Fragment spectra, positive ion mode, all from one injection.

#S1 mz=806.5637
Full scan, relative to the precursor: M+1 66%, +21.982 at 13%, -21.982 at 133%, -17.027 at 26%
84.0812 (31, C5H10N+), 89.0597 (23), 124.9986 (19, C2H6O4P+), 184.0726 (100, C5H15NO4P+), 187.1092 (30), 206.0485 (28), 481.1161 (23), 727.5540 (18), 776.5837 (20), 806.5690 (82)
Tentatively the lipid PC 38:6 (C46H80NO8P, [M+H]+). This scan alone may not settle the call. Observed at 13.0 min. Collision energy 20.

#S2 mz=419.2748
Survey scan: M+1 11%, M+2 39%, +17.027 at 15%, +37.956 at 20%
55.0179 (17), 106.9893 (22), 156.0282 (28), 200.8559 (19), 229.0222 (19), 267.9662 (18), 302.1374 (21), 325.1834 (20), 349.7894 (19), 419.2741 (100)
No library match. Formula: undetermined. Small ions: 55.0179 C3H3O+. Observed at 13.0 min. Collision energy 20.

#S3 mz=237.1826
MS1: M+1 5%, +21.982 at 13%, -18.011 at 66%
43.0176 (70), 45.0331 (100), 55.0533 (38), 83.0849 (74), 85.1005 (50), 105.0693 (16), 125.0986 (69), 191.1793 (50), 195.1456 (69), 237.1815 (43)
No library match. Formula: undetermined. Small ions: 105.0693 C8H9+, 85.1005 C6H13+, 83.0849 C6H11+, 45.0331 C2H5O+, 43.0176 C2H3O+. Observed at 13.0 min. Collision energy 20.

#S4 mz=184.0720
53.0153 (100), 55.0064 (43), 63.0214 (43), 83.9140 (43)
Composition C5H15NO4P+; not identified further. May be an in-source fragment. Observed at 13.0 min. Collision energy 20.

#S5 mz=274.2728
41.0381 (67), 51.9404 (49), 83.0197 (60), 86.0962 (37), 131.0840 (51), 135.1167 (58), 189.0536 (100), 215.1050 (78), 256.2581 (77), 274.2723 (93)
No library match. Formula: undetermined. Small ions: 86.0962 C5H12N+, 41.0381 C3H5+. The spectrum may be mixed. Observed at 13.0 min. Collision energy 20.

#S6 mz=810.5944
111.1156 (3), 146.9805 (7), 184.0726 (100, C5H15NO4P+), 185.0726 (4), 220.0381 (3), 626.5815 (4), 627.5826 (4), 629.4630 (3), 808.5824 (4), 810.6006 (6, C46H85NO8P+ (precursor))
Ion C46H85NO8P+, likely [M+H]+ of C46H84NO8P; structure open. The spectrum may be mixed. Observed at 13.0 min. Collision energy 20.

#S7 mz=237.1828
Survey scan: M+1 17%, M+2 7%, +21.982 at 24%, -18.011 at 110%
41.0384 (82, C3H5+), 55.0542 (31, C4H7+), 57.0702 (50, C4H9+), 69.0693 (100, C5H9+), 71.0862 (42, C5H11+), 79.0527 (28)
Ion C15H25O2+, likely [M+H]+ of C15H24O2; structure open. This scan alone may not settle the call. Observed at 13.0 min. Collision energy 20.
Structure candidates for C15H24O2 [M+H]+, most likely first: Geranyl tiglate, CC=C(C)C(=O)OCC=C(C)CCC=C(C)C (0.42); none of these (0.58)

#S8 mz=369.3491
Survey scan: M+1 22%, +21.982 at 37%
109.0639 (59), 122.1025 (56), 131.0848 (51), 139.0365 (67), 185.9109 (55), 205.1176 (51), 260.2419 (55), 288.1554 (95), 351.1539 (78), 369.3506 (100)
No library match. Formula: undetermined. Small ions: 131.0848 C10H11+. Observed at 13.0 min. Collision energy 20.

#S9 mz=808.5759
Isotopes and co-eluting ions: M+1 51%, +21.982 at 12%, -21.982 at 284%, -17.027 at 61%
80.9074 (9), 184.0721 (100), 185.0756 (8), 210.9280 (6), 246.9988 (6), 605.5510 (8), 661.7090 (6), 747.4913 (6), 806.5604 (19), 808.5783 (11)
Tentative composition C44H84NNaO8P+. Another ion of the same compound would help confirm this. Observed at 13.0 min. Collision energy 20.

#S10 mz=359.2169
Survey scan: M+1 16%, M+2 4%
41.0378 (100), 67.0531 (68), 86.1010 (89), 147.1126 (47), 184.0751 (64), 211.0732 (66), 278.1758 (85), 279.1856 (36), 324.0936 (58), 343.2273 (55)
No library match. Formula: undetermined. Small ions: 147.1126 C6H15N2O2+, 41.0378 C3H5+. Observed at 13.0 min. Collision energy 20.

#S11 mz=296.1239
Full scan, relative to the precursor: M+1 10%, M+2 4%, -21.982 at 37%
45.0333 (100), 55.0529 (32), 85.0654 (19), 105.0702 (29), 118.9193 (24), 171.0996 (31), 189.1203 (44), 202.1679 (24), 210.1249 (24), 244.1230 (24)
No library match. Formula: undetermined. Mass differences fit C3H2O3 to 210.1249. Small ions: 45.0333 C2H5O+. Observed at 13.0 min. Collision energy 20.

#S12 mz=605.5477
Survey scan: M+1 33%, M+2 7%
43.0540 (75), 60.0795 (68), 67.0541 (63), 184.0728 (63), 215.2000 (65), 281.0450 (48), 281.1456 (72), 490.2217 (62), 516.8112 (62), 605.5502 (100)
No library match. Formula: undetermined. Small ions: 67.0541 C5H7+, 43.0540 C3H7+. Observed at 13.0 min. Collision energy 20.

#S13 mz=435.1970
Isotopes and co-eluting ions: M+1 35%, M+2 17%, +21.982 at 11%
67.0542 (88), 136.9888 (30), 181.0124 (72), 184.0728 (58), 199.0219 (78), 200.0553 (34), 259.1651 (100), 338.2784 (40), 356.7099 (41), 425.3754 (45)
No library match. Formula: undetermined. Mass differences fit C6H8O6 to 259.1651. Small ions: 67.0542 C5H7+. Observed at 13.0 min. Collision energy 20.

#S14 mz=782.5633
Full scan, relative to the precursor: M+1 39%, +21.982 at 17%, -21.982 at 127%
60.0801 (14, C3H10N+), 124.9992 (5, C2H6O4P+), 146.9799 (9), 184.0719 (100, C5H15NO4P+), 357.2117 (7), 477.2866 (6), 542.4800 (4), 597.4795 (5), 780.5460 (17), 782.5645 (20, C44H81NO8P+ (precursor))
Tentative composition C44H81NO8P+. Observed at 13.0 min. Collision energy 20.

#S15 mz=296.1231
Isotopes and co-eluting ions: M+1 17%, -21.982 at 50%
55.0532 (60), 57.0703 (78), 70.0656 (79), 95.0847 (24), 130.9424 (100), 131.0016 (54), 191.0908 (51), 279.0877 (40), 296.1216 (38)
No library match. Formula: undetermined. Small ions: 95.0847 C7H11+, 57.0703 C4H9+. Observed at 13.0 min. Collision energy 20.

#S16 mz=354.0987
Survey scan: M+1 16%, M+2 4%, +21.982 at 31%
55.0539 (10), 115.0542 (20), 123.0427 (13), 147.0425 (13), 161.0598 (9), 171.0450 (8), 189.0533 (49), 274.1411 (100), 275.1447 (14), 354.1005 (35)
Composition C16H20NO6S+; not identified further. Observed at 13.0 min. Collision energy 20.

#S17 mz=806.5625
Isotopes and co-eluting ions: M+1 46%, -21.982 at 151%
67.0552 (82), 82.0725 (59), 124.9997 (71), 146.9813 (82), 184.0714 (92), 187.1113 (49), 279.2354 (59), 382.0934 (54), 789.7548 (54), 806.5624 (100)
Composition C46H81NO8P+; not identified further. This scan alone may not settle the call. Observed at 13.0 min. Collision energy 20.

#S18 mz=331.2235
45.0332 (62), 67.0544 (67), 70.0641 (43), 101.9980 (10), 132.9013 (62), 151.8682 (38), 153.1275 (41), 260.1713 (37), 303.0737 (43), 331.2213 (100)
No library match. Formula: undetermined. Small ions: 67.0544 C5H7+, 45.0332 C2H5O+. Observed at 13.0 min. Collision energy 20.

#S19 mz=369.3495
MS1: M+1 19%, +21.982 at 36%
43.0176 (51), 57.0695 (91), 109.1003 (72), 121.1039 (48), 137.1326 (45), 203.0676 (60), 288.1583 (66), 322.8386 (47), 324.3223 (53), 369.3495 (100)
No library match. Formula: undetermined. Small ions: 137.1326 C10H17+, 109.1003 C8H13+, 57.0695 C4H9+, 43.0176 C2H3O+. Observed at 13.1 min. Collision energy 20.

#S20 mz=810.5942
60.0812 (5, C3H10N+), 142.9404 (3), 166.0637 (3), 184.0724 (100, C5H15NO4P+), 185.0708 (4), 250.2507 (3), 626.5804 (3), 751.3771 (3), 808.5770 (6), 810.5961 (10, C46H85NO8P+ (precursor))
Ion C46H85NO8P+, likely [M+H]+ of C46H84NO8P; structure open. The spectrum may be mixed. Observed at 13.1 min. Collision energy 20.

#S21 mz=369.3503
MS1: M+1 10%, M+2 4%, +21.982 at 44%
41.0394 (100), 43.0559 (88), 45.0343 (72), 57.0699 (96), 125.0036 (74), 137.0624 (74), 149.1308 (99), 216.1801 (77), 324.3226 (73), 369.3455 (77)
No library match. Formula: undetermined. Small ions: 57.0699 C4H9+. Observed at 13.1 min. Collision energy 20.

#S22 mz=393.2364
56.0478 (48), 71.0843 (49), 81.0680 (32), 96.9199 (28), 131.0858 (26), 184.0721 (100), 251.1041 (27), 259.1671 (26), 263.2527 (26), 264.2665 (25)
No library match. Formula: undetermined. The spectrum may be mixed. Observed at 13.1 min. Collision energy 20.

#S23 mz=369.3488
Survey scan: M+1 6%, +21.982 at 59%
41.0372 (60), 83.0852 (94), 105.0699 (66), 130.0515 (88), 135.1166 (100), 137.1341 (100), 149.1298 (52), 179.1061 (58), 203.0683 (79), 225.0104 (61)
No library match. Formula: undetermined. Small ions: 135.1166 C10H15+, 105.0699 C8H9+, 83.0852 C6H11+. Observed at 13.1 min. Collision energy 20.

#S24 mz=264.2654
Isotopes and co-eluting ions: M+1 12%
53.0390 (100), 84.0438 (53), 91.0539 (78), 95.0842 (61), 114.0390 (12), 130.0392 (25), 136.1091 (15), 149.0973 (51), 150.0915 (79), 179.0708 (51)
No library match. Formula: undetermined. Small ions: 53.0390 C4H5+. Observed at 13.1 min. Collision energy 20.

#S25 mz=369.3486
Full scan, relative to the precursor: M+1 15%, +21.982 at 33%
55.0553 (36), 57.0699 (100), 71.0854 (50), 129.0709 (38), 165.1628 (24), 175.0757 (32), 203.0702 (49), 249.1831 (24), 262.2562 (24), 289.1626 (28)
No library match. Formula: undetermined. Small ions: 165.1628 C12H21+, 71.0854 C5H11+, 57.0699 C4H9+. Observed at 13.1 min. Collision energy 20.

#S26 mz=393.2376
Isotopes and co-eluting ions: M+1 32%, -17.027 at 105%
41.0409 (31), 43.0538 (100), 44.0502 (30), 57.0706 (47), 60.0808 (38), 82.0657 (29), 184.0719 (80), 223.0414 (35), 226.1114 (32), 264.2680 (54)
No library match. Formula: undetermined. Small ions: 60.0808 C3H10N+, 43.0538 C3H7+. Observed at 13.1 min. Collision energy 20.

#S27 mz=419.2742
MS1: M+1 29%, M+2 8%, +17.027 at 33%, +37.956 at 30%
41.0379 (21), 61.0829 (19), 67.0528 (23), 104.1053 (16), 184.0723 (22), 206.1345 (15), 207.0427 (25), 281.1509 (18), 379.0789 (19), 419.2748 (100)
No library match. Formula: undetermined. Small ions: 41.0379 C3H5+. Observed at 13.1 min. Collision energy 20.

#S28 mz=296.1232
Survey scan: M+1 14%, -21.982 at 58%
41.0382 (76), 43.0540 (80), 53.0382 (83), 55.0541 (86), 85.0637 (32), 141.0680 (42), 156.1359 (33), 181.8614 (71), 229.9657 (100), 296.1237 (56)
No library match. Formula: undetermined. Small ions: 55.0541 C4H7+, 53.0382 C4H5+, 43.0540 C3H7+, 41.0382 C3H5+. Observed at 13.1 min. Collision energy 20.

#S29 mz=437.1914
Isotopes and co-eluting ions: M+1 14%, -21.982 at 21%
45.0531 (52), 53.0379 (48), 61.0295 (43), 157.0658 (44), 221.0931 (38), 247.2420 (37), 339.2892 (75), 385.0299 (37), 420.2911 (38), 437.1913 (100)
Tentative composition C24H30NaO6+. Another ion of the same compound would help confirm this. Observed at 13.1 min. Collision energy 20.

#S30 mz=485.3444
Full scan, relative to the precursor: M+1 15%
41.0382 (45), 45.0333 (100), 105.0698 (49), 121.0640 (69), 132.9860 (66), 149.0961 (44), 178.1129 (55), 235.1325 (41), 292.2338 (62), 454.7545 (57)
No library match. Formula: undetermined. Small ions: 149.0961 C10H13O+, 121.0640 C8H9O+, 105.0698 C8H9+, 45.0333 C2H5O+, 41.0382 C3H5+. Observed at 13.1 min. Collision energy 20.

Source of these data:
Organism or sample type: Homo sapiens
MS platform: Bruker TIMS tof MS
Sample: material: urine; extract: FASP residue (concentrate); chromatography: Reversed phase; Bruker Intensity Solo 1.8 C18-2 (2.1 × 100 mm 1.8 μm 90 Å)
Title: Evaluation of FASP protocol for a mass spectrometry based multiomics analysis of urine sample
